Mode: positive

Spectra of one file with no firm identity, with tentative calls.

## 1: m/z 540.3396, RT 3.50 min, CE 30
strong (>30%): 70.0658 [C4H8N+] 86.0970 [C5H12N+] 183.1493 [C10H19N2O+] 211.1442 [C11H19N2O2+] 427.2552 [C20H35N4O6+] 540.3397 [C26H46N5O7+ (precursor)]
medium (5-30%): 98.0606 [C5H8NO+] 126.0552 [C6H8NO2+] 308.1968 [C16H26N3O3+] 330.2023 [C15H28N3O5+]
-> Tentatively CCC(C)C(N)C(=O)N1CCCC1C(=O)N1CCCC1C(=O)NC(CC(C)C)C(=O)NC(C(=O)O)C(C)O or a related isomer (C26H45N5O7, [M+H]+).
Possible structures for C26H45N5O7 [M+H]+ (probability): CCC(C)C(N)C(=O)N1CCCC1C(=O)N1CCCC1C(=O)NC(CC(C)C)C(=O)NC(C(=O)O)C(C)O (0.28); CCC(C)C(N)C(=O)N1CCCC1C(=O)N1CCCC1C(=O)NC(C(=O)NC(C(=O)O)C(C)O)C(C)CC (in silico) (0.03); CC(C)CC(N)C(=O)N1CCCC1C(=O)N1CCCC1C(=O)NC(CC(C)C)C(=O)NC(C(=O)O)C(C)O (in silico) (0.03); other (0.66)

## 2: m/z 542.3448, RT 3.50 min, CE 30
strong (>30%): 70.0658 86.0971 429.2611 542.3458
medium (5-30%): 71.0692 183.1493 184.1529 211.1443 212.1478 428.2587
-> Formula: undetermined. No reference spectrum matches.

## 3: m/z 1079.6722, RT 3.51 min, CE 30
strong (>30%): 427.2552 540.3395
medium (5-30%): 86.0970 [C5H12N+] 98.0605 [C5H8NO+] 126.0552 [C6H8NO2+] 183.1492 [C10H19N2O+] 211.1441 [C11H19N2O2+] 308.1967 [C16H26N3O3+] 330.2022 [C15H28N3O5+]
weak (<5%): 312.1916
-> The ion is C52H91N10O14+. This ion alone may not settle the call.

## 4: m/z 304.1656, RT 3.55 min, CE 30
strong (>30%): 144.0808 [C10H10N+] 159.0917 [C10H11N2+] 287.1389 [C16H19N2O3+ (loss of NH3)]
medium (5-30%): 72.0815 [C4H10N+] 116.0709 [C5H10NO2+] 130.0653 [C9H8N+] 132.0809 [C9H10N+] 170.0600 [C11H8NO+] 259.1444 [C15H19N2O2+ (loss of CH3NO)] 304.1656 [C16H22N3O3+ (precursor)]
-> [M+H]+ of C16H21N3O3; probably tryptophylvaline, CC(C)C(NC(=O)C(N)Cc1c[nH]c2ccccc12)C(=O)O or a near isomer. Class: Carboxylic acids and derivatives.
Possible structures for C16H21N3O3 [M+H]+ (probability): tryptophylvaline, CC(C)C(NC(=O)C(N)Cc1c[nH]c2ccccc12)C(=O)O (0.75); other (0.25)

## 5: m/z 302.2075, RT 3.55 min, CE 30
strong (>30%): 86.0969 [C5H12N+] 143.1178 [C7H15N2O+] 157.1335 [C8H17N2O+]
medium (5-30%): 72.0814 [C4H10N+] 171.1127 [C8H15N2O2+] 185.1283 [C9H17N2O2+] 189.1231 [C8H17N2O3+] 199.1804 [C11H23N2O+]
weak (<5%): 132.1020 [C6H14NO2+] 227.1752
-> Tentatively Ala-Ile-Val, CCC(C)C(NC(=O)C(C)N)C(=O)NC(C(=O)O)C(C)C or a related isomer (C14H27N3O4, [M+H]+).
Possible structures for C14H27N3O4 [M+H]+ (probability): Ala-Ile-Val, CCC(C)C(NC(=O)C(C)N)C(=O)NC(C(=O)O)C(C)C (0.56); Ala-Leu-Val, CC(C)CC(NC(=O)C(C)N)C(=O)NC(C(=O)O)C(C)C (0.06); other (0.38)

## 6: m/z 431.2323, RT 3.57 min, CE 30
strong (>30%): 70.0658 [C4H8N+] 247.1110 [C10H19N2O3S+]
medium (5-30%): 86.0970 [C5H12N+] 157.1335 [C8H17N2O+] 431.2321 [C19H35N4O5S+ (precursor)]
weak (<5%): 104.0533 185.1286
-> Tentatively CSCCC(NC(=O)C1CCCN1C(=O)C(CC(C)C)NC(=O)C(C)N)C(=O)O or a related isomer (C19H34N4O5S, [M+H]+). Class: Polypeptides.
Possible structures for C19H34N4O5S [M+H]+ (probability): CCC(C)C(NC(=O)C(C)N)C(=O)N1CCCC1C(=O)NC(CCSC)C(=O)O (0.26); CSCCC(NC(=O)C1CCCN1C(=O)C(CC(C)C)NC(=O)C(C)N)C(=O)O (0.16); other (0.58)

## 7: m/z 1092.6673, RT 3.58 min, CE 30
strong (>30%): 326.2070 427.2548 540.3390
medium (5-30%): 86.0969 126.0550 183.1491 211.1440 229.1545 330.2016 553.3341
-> By mass alone: 126.0550 C6H8NO2+, 86.0969 C5H12N+. Commonly read as 86.0969 (leucine or isoleucine immonium), though other structures fit. Formula: undetermined. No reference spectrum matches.

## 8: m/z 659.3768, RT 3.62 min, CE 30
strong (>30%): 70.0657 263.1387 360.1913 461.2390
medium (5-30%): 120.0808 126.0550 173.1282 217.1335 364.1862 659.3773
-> By mass alone: 173.1282 C8H17N2O2+, 126.0550 C6H8NO2+, 120.0808 C8H10N+. Commonly read as 120.0808 (phenylalanine immonium), though other structures fit. Formula: undetermined. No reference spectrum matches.
